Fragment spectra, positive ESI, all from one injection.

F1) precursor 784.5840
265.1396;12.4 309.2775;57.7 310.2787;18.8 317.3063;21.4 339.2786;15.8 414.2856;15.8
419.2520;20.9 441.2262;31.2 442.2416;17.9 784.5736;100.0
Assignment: Tentative composition C40H82NO13+. A better scan would help confirm this. (p = 0.73). tR 7.7 min.
Annotated peaks: 784.5736: precursor; 441.2262: C19H37O11+; 419.2520: C28H35O3+; 414.2856: C22H40NO6+; 309.2775: C20H37O2+; 265.1396: C15H21O4+

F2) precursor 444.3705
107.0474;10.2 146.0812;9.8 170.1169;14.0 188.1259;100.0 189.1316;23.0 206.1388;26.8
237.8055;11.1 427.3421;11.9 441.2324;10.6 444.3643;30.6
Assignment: Tentative composition C25H50NO5+. A better scan would help confirm this. (p = 0.74). tR 7.5 min.
Annotated peaks: 444.3643: precursor; 427.3421: C25H47O5+; 206.1388: C9H20NO4+; 188.1259: C9H18NO3+; 170.1169: C9H16NO2+; 146.0812: C6H12NO3+; 107.0474: C7H7O+

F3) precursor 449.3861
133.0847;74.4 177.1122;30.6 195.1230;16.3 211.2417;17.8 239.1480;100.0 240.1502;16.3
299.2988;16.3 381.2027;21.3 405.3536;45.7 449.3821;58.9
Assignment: Likely formula C25H52O6 ([M+H]+, ion C25H53O6+). Class: Organooxygen compounds. A better scan would help confirm this. (p = 0.84). tR 7.7 min.
Annotated peaks: 449.3821: precursor; 405.3536: C23H49O5+; 239.1480: C10H23O6+; 211.2417: C15H31+; 195.1230: C8H19O5+
Candidates for C25H52O6 [M+H]+, with the chance of each: CCCCCCCCCCCCCCCOCCOCCOCCOCCOCCO 0.46; none of these 0.54

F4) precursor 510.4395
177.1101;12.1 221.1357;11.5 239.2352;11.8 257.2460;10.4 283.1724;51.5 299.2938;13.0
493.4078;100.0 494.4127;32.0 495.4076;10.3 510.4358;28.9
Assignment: [M+NH4]+ of C27H56O7; a weak lead is CCCCCCCCCCCCCCCOCCOCCOCCOCCOCCOCCO or something close to it. A better scan would help confirm this. (p = 0.52). tR 7.7 min.
Annotated peaks: 510.4358: precursor; 493.4078: C27H57O7+; 283.1724: C12H27O7+; 257.2460: C16H33O2+; 239.2352: C16H31O+
Candidates for C27H56O7 [M+NH4]+, with the chance of each: CCCCCCCCCCCCCCCOCCOCCOCCOCCOCCOCCO 0.52; none of these 0.48

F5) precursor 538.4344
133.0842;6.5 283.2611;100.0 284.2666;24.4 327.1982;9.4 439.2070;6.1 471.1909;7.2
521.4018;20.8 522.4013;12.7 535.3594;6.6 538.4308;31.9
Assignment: [M+NH4]+ of C28H56O8; a weak lead is CCCCCCCCCCCCCCCC(=O)OCCOCCOCCOCCOCCOCCO or something close to it. A better scan would help confirm this. (p = 0.57). tR 7.6 min.
Annotated peaks: 538.4308: precursor; 522.4013: C27H56NO8+; 521.4018: C28H57O8+; 327.1982: C14H31O8+; 283.2611: C18H35O2+
Candidates for C28H56O8 [M+NH4]+, with the chance of each: CCCCCCCCCCCCCCCC(=O)OCCOCCOCCOCCOCCOCCO 0.57; none of these 0.43

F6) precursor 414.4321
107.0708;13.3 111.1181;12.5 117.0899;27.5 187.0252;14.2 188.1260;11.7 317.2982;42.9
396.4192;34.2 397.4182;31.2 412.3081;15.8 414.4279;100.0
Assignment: Tentative composition C26H56NO2+. A better scan would help confirm this. tR 7.7 min.

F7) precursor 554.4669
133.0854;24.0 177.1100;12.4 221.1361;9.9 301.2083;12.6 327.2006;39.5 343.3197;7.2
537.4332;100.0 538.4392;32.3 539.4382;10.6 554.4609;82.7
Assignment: [M+NH4]+ of C29H60O8; a weak lead is CCCCCCCCCCCCCCCOCCOCCOCCOCCOCCOCCOCCO or something close to it. (p = 0.62). tR 7.6 min.
Annotated peaks: 554.4609: precursor; 537.4332: C29H61O8+; 327.2006: C14H31O8+
Candidates for C29H60O8 [M+NH4]+, with the chance of each: CCCCCCCCCCCCCCCOCCOCCOCCOCCOCCOCCOCCO 0.62; none of these 0.38

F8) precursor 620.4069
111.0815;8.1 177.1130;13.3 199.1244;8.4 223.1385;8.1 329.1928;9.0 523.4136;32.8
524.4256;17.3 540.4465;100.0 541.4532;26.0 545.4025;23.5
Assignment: Tentative composition C28H62NO11S+. This ion alone may not settle the call. tR 7.5 min.

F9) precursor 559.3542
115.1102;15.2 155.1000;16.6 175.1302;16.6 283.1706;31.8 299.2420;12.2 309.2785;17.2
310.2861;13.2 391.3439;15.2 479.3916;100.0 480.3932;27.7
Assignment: Likely formula C26H54O10S ([M+H]+, ion C26H55O10S+). This ion alone may not settle the call. (p = 0.71). tR 7.5 min.
Annotated peaks: 479.3916: C26H55O7+; 391.3439: C22H47O5+; 299.2420: C18H35OS+; 175.1302: C9H19O3+; 115.1102: C7H15O+

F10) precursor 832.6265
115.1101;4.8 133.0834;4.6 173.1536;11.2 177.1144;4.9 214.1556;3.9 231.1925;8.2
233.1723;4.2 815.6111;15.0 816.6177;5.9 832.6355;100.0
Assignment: Tentative composition C42H90NO14+. A better scan would help confirm this. (p = 0.81). tR 7.8 min.
Annotated peaks: 832.6355: precursor; 815.6111: C42H87O14+; 233.1723: C12H25O4+; 231.1925: C13H27O3+; 173.1536: C10H21O2+; 133.0834: C6H13O3+; 115.1101: C7H15O+

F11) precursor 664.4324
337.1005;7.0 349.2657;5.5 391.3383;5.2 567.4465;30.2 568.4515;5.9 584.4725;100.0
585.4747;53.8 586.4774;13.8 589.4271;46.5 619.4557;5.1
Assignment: Tentative composition C30H66NO12S+. tR 7.5 min.

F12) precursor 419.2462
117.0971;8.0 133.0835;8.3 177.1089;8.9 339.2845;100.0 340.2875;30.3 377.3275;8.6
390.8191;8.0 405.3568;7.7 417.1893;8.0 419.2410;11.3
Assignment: Tentative composition C19H40NaO6S+. This ion alone may not settle the call. (p = 0.65). tR 7.6 min.
Annotated peaks: 419.2410: precursor; 339.2845: C19H40NaO3+; 133.0835: C6H13O3+

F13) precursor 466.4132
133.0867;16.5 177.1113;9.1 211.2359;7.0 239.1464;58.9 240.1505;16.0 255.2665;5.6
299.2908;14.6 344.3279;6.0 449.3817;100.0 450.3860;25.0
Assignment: Likely formula C25H52O6 ([M+NH4]+, ion C25H56NO6+). (p = 0.81). tR 7.7 min.
Annotated peaks: 449.3817: C25H53O6+; 255.2665: C17H35O+; 239.1464: C10H23O6+
Candidates for C25H52O6 [M+NH4]+, with the chance of each: CCCCCCCCCCCCCCCOCCOCCOCCOCCOCCO 0.45; CC(C)CCCC(C)CCCC(C)CCOCCOCCOCCOCCOCCO 0.07; none of these 0.48

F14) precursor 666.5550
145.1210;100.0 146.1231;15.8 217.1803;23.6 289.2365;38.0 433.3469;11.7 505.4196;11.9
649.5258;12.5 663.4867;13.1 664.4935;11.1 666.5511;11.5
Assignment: Likely formula C36H72O9 ([M+NH4]+, ion C36H76NO9+). A better scan would help confirm this. (p = 0.73). tR 7.9 min.
Annotated peaks: 666.5511: precursor; 649.5258: C36H73O9+; 433.3469: C24H49O6+; 289.2365: C16H33O4+; 217.1803: C12H25O3+; 145.1210: C8H17O2+
Candidates for C36H72O9 [M+NH4]+, with the chance of each: 1,6,11,16,21,26,31,36,41-nonaoxacyclopentatetracontane, C1CCOCCCCOCCCCOCCCCOCCCCOCCCCOCCCCOCCCCOCCCCOC1 0.34; none of these 0.66

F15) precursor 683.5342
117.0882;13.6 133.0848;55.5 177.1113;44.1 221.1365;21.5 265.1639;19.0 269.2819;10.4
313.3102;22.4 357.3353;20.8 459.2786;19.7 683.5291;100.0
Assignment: Tentative composition C36H75O11+. A better scan would help confirm this. (p = 0.63). tR 7.9 min.
Annotated peaks: 683.5291: precursor; 459.2786: C20H43O11+; 357.3353: C22H45O3+; 313.3102: C20H41O2+; 269.2819: C18H37O+; 265.1639: C12H25O6+; 221.1365: C10H21O5+; 177.1113: C8H17O4+; 133.0848: C6H13O3+
Candidates for C36H74O11 [M+H]+, with the chance of each: CCCCCCCCCCCCCCCCOCCOCCOCCOCCOCCOCCOCCOCCOCCOCCO 0.35; none of these 0.65

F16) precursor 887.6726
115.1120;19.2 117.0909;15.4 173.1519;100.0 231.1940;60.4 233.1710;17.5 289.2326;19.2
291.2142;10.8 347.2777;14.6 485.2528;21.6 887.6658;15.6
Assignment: Tentative composition C46H95O15+. (p = 0.73). tR 7.8 min.
Annotated peaks: 887.6658: precursor; 347.2777: C19H39O5+; 291.2142: C15H31O5+; 289.2326: C16H33O4+; 233.1710: C12H25O4+; 231.1940: C13H27O3+; 173.1519: C10H21O2+; 117.0909: C6H13O2+; 115.1120: C7H15O+
Candidates for C46H94O15 [M+H]+, with the chance of each: CCCCOCC(C)OCC(C)OCC(C)OCC(C)OCC(C)OCC(C)OCC(C)OCC(C)OCC(C)OCC(C)OCC(C)OCC(C)OCC(C)OCC(C)O 0.32; CCCCOC(C)COC(C)COC(C)COC(C)COC(C)COC(C)COC(C)COC(C)COC(C)COC(C)COC(C)COC(C)COC(C)COC(C)CO 0.27; none of these 0.41

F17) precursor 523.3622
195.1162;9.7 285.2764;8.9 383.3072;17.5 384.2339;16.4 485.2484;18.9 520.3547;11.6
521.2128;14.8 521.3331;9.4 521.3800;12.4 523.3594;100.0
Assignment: Ion formula C28H52NaO7+; adduct and structure open. This ion alone may not settle the call. tR 7.8 min.

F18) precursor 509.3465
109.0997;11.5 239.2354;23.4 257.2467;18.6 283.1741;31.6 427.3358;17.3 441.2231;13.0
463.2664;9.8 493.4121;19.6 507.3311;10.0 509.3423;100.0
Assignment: Tentative composition C27H50NaO7+. tR 7.6 min.
Annotated peaks: 509.3423: precursor; 283.1741: C12H27O7+; 257.2467: C16H33O2+; 239.2354: C16H31O+

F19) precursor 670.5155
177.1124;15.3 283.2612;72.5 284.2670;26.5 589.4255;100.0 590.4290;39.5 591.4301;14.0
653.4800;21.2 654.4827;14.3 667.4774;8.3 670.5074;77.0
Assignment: Tentative composition C34H72NO11+. A better scan would help confirm this. (p = 0.72). tR 7.6 min.
Annotated peaks: 670.5074: precursor; 654.4827: C33H68NO11+; 653.4800: C34H69O11+; 589.4255: C32H61O9+; 283.2612: C18H35O2+; 177.1124: C8H17O4+

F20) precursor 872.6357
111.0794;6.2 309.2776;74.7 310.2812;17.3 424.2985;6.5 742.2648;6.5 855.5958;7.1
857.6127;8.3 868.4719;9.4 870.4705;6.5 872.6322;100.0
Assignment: Tentative composition C48H91NO10P+. tR 7.6 min.
Annotated peaks: 872.6322: precursor; 309.2776: C20H37O2+; 111.0794: C7H11O+

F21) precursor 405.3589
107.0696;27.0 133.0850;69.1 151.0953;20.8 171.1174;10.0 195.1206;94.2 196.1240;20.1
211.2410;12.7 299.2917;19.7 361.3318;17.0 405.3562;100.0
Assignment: Likely formula C23H48O5 ([M+H]+, ion C23H49O5+). (p = 0.82). tR 7.7 min.
Annotated peaks: 405.3562: precursor; 361.3318: C21H45O4+; 299.2917: C19H39O2+; 211.2410: C15H31+; 195.1206: C8H19O5+; 151.0953: C6H15O4+; 107.0696: C4H11O3+
Candidates for C23H48O5 [M+H]+, with the chance of each: 2-[2-[2-(2-pentadecoxyethoxy)ethoxy]ethoxy]ethanol, CCCCCCCCCCCCCCCOCCOCCOCCOCCO 0.21; none of these 0.79

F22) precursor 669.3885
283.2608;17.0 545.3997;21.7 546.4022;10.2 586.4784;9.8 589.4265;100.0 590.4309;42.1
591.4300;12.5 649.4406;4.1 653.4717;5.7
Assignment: [M+Na]+ of C30H62O12S; a weak lead is CCCCCCCCCCCCCCOCCOCCOCCOCCOCCOCCOCCOCCOS(=O)(=O)O or something close to it. A better scan would help confirm this. (p = 0.56). tR 7.5 min.
Annotated peaks: 589.4265: C30H62NaO9+; 545.3997: C28H58NaO8+; 283.2608: C18H35O2+
Candidates for C30H62O12S [M+Na]+, with the chance of each: CCCCCCCCCCCCCCOCCOCCOCCOCCOCCOCCOCCOCCOS(=O)(=O)O 0.56; none of these 0.44

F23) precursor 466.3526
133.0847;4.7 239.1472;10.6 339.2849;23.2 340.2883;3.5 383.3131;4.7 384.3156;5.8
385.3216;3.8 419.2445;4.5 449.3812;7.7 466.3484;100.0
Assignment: Tentative composition C25H49NNaO5+. This ion alone may not settle the call. (p = 0.70). tR 7.6 min.

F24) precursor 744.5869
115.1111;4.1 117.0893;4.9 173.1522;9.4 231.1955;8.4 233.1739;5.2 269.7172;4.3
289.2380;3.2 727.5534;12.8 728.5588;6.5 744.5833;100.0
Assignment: Tentative composition C38H82NO12+. A better scan would help confirm this. (p = 0.85). tR 7.8 min.
Annotated peaks: 744.5833: precursor; 727.5534: C38H79O12+; 233.1739: C12H25O4+; 231.1955: C13H27O3+; 173.1522: C10H21O2+; 117.0893: C6H13O2+; 115.1111: C7H15O+

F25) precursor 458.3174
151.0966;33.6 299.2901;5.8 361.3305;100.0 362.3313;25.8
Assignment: [M+NH4]+ of C21H44O7S; a weak lead is 2-[2-(2-pentadecoxyethoxy)ethoxy]ethyl hydrogen sulfate, CCCCCCCCCCCCCCCOCCOCCOCCOS(=O)(=O)O or something close to it. A better scan would help confirm this. (p = 0.54). tR 7.8 min.
Annotated peaks: 361.3305: C21H45O4+; 299.2901: C19H39O2+; 151.0966: C6H15O4+
Candidates for C21H44O7S [M+NH4]+, with the chance of each: 2-[2-(2-pentadecoxyethoxy)ethoxy]ethyl hydrogen sulfate, CCCCCCCCCCCCCCCOCCOCCOCCOS(=O)(=O)O 0.54; none of these 0.46

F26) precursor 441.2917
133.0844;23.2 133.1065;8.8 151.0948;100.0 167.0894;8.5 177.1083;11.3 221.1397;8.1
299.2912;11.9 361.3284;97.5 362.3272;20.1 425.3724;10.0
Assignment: [M+H]+ of C21H44O7S; a weak lead is 2-[2-(2-pentadecoxyethoxy)ethoxy]ethyl hydrogen sulfate, CCCCCCCCCCCCCCCOCCOCCOCCOS(=O)(=O)O or something close to it. A better scan would help confirm this. (p = 0.57). tR 7.8 min.
Annotated peaks: 361.3284: C21H45O4+; 299.2912: C19H39O2+; 221.1397: C10H21O5+; 151.0948: C6H15O4+; 133.0844: C6H13O3+
Candidates for C21H44O7S [M+H]+, with the chance of each: 2-[2-(2-pentadecoxyethoxy)ethoxy]ethyl hydrogen sulfate, CCCCCCCCCCCCCCCOCCOCCOCCOS(=O)(=O)O 0.57; none of these 0.43

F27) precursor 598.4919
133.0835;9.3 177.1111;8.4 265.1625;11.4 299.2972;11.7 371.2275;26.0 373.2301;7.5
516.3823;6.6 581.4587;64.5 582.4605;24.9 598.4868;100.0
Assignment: Tentative composition C31H68NO9+. A better scan would help confirm this. (p = 0.76). tR 7.6 min.
Annotated peaks: 598.4868: precursor; 581.4587: C31H65O9+; 371.2275: C16H35O9+; 265.1625: C12H25O6+

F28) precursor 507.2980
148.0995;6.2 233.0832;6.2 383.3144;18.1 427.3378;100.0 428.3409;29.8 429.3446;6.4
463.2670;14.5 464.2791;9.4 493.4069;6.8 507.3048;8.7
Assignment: Tentative composition C23H48NaO8S+. A better scan would help confirm this. (p = 0.69). tR 7.8 min.
Annotated peaks: 427.3378: C23H48NaO5+; 383.3144: C21H44NaO4+
Candidates for C23H48O8S [M+Na]+, with the chance of each: CCCCCCCCCCCCCCCOCCOCCOCCOCCOS(=O)(=O)O 0.42; none of these 0.58

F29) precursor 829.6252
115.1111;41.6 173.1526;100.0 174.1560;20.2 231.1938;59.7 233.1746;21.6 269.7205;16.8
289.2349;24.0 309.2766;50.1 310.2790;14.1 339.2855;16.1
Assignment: Likely formula C43H88O14 ([M+H]+, ion C43H89O14+). Class: Organooxygen compounds. (p = 0.88). tR 7.6 min.
Annotated peaks: 339.2855: C21H39O3+; 309.2766: C20H37O2+; 289.2349: C16H33O4+; 233.1746: C12H25O4+; 231.1938: C13H27O3+; 173.1526: C10H21O2+; 115.1111: C7H15O+
Candidates for C43H88O14 [M+H]+, with the chance of each: CCCCOC(C)COC(C)COC(C)COC(C)COC(C)COC(C)COC(C)COC(C)COC(C)COC(C)COC(C)COC(C)COC(C)CO 0.18; CCCCOCC(C)OCC(C)OCC(C)OCC(C)OCC(C)OCC(C)OCC(C)OCC(C)OCC(C)OCC(C)OCC(C)OCC(C)OCC(C)O (in silico) 0.08; CCCCOCCCOCCCOCCCOCCCOCCCOCCCOCCCOCCCOCCCOCCCOCCCOCCCOCCCO 0.05; none of these 0.69

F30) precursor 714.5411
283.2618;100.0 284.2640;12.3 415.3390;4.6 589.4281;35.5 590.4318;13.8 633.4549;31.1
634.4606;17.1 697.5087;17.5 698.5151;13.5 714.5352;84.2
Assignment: [M+NH4]+ of C36H72O12; a weak lead is CCCCCCCCCCCCCCCC(=O)OCCOCCOCCOCCOCCOCCOCCOCCOCCOCCO or something close to it. A better scan would help confirm this. (p = 0.55). tR 7.5 min.
Annotated peaks: 714.5352: precursor; 697.5087: C36H73O12+; 633.4549: C34H65O10+; 283.2618: C18H35O2+
Candidates for C36H72O12 [M+NH4]+, with the chance of each: CCCCCCCCCCCCCCCC(=O)OCCOCCOCCOCCOCCOCCOCCOCCOCCOCCO 0.55; none of these 0.45

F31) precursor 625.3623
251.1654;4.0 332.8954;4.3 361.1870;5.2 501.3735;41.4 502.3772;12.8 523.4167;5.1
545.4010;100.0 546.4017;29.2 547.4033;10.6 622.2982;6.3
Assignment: Likely formula C28H58O11S ([M+Na]+, ion C28H58NaO11S+). A better scan would help confirm this. (p = 0.78). tR 7.5 min.
Annotated peaks: 545.4010: C28H58NaO8+; 501.3735: C26H54NaO7+
Candidates for C28H58O11S [M+Na]+, with the chance of each: CCCCCCCCCCCCCCOCCOCCOCCOCCOCCOCCOCCOS(=O)(=O)O 0.36; none of these 0.64

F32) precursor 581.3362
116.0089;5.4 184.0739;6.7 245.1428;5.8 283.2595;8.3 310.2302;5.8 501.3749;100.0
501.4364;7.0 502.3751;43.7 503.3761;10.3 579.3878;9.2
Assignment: [M+Na]+ of C26H54O10S; a weak lead is CCCCCCCCCCCCCCOCCOCCOCCOCCOCCOCCOS(=O)(=O)O or something close to it. A better scan would help confirm this. (p = 0.55). tR 7.5 min.
Annotated peaks: 501.3749: C26H54NaO7+; 283.2595: C18H35O2+
Candidates for C26H54O10S [M+Na]+, with the chance of each: CCCCCCCCCCCCCCOCCOCCOCCOCCOCCOCCOS(=O)(=O)O 0.55; none of these 0.45

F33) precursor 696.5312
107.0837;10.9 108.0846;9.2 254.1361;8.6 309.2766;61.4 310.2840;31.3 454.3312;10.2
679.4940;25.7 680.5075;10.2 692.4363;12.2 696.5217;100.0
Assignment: Likely formula C36H70O11 ([M+NH4]+, ion C36H74NO11+). A better scan would help confirm this. (p = 0.75). tR 7.7 min.
Annotated peaks: 696.5217: precursor; 679.4940: C36H71O11+; 454.3312: C22H48NO8+; 309.2766: C20H37O2+; 254.1361: C13H20NO4+; 107.0837: C8H11+
Candidates for C36H70O11 [M+NH4]+, with the chance of each: CCCCCCCCC=CCCCCCCCC(=O)OCCOCCOCCOCCOCCOCCOCCOCCOCCO 0.48; none of these 0.52

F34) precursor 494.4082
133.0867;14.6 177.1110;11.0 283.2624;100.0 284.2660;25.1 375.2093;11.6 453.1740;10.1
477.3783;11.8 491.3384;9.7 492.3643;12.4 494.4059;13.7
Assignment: Tentative composition C26H56NO7+. A better scan would help confirm this. Some main peaks are unassigned, so the spectrum may be mixed. tR 7.7 min.

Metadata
Organism: Homo sapiens
MS platform: maXis
Material: skin swab
Title: Topobiographical molecular analysis of human skin
